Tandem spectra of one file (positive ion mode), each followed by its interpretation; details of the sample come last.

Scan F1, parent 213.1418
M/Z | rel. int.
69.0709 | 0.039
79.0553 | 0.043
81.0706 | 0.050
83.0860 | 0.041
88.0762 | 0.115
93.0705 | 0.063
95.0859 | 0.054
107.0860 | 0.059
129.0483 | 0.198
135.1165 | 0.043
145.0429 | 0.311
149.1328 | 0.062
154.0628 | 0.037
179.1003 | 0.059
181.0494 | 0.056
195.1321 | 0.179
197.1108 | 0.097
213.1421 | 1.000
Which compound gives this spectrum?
Mass differences fit H2O to 195.1321. By mass alone: 149.1328 C11H17+, 107.0860 C8H11+, 95.0859 C7H11+, 93.0705 C7H9+, 83.0860 C6H11+, 81.0706 C6H9+. Retention time: 2.7 min.

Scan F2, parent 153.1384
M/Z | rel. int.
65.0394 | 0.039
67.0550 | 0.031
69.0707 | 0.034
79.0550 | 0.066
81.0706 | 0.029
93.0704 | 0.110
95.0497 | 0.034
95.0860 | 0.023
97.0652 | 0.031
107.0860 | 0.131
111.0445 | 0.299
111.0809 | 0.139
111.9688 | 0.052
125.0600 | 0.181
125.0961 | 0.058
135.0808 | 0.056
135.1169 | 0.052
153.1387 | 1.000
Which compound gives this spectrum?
By mass alone: 107.0860 C8H11+, 95.0860 C7H11+, 93.0704 C7H9+, 81.0706 C6H9+, 79.0550 C6H7+, 69.0707 C5H9+, 67.0550 C5H7+, 65.0394 C5H5+. Retention time: 2.7 min.

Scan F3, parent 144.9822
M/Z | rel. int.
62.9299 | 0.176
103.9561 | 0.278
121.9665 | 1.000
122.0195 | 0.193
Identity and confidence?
Reads as inorganic or metal-containing ion. Confidence 0.80. Retention time: 2.8 min.

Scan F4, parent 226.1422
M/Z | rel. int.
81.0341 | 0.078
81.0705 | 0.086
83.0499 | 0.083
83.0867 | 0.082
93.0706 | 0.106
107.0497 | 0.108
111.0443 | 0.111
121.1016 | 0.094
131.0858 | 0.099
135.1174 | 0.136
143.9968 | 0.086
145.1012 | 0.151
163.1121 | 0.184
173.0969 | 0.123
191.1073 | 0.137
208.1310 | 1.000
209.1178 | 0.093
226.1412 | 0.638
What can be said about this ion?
By mass alone: 163.1121 C11H15O+, 121.1016 C9H13+, 111.0443 C6H7O2+. Formula candidates: C10H21NNaO3+, score 0.12. Retention time: 2.9 min.

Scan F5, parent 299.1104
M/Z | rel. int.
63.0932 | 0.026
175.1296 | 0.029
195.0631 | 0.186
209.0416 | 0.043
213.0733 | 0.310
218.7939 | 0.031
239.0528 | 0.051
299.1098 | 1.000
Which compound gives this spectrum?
Tentative composition C12H20NaO7+. Confidence 0.71. Retention time: 2.9 min.
Assigned peaks: 299.1098 precursor; 239.0528 C9H12NaO6+; 213.0733 C8H14NaO5+; 195.0631 C8H12NaO4+

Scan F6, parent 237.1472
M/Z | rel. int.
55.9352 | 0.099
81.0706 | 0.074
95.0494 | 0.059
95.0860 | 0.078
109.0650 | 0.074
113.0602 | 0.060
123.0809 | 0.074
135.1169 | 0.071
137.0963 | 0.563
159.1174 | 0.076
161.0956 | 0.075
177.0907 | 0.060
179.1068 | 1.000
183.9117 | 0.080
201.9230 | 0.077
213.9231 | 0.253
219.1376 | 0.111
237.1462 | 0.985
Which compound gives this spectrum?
Mass differences fit H2O to 219.1376. By mass alone: 159.1174 C12H15+, 137.0963 C9H13O+, 135.1169 C10H15+, 123.0809 C8H11O+, 113.0602 C6H9O2+, 109.0650 C7H9O+, 95.0860 C7H11+, 95.0494 C6H7O+, 81.0706 C6H9+. Retention time: 3.0 min.

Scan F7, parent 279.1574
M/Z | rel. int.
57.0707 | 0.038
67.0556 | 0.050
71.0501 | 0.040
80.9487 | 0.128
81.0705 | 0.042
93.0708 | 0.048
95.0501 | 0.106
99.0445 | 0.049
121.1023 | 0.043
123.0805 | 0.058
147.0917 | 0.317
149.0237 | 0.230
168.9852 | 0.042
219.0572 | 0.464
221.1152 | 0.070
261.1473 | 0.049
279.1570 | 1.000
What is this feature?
Mass differences fit H2O to 261.1473. By mass alone: 147.0917 C9H11N2+, 99.0445 C5H7O2+, 95.0501 C6H7O+, 93.0708 C7H9+, 81.0705 C6H9+, 57.0707 C4H9+. Retention time: 3.0 min.

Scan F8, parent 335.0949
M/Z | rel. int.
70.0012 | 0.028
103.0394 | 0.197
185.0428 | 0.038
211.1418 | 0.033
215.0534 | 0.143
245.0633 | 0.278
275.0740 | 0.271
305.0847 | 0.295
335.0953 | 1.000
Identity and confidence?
C11H20NaO10+; most likely C11H20O10 as [M+Na]+. No structure assigned. Confidence 0.90. Retention time: 3.0 min.
Assigned peaks: 335.0953 precursor; 305.0847 C10H18NaO9+; 275.0740 C9H16NaO8+; 245.0633 C8H14NaO7+; 215.0534 C7H12NaO6+; 185.0428 C6H10NaO5+; 103.0394 C4H7O3+
Structure candidates for C11H20O10 [M+Na]+, most likely first: 17% CC(=O)OCOCOCOCOCOCOCOC(C)=O; 83% none of these

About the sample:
Acquired on: Q Exactive
Dose: 10 ug/ml
Title: samples run for paper
Keywords: negative mode
Accession: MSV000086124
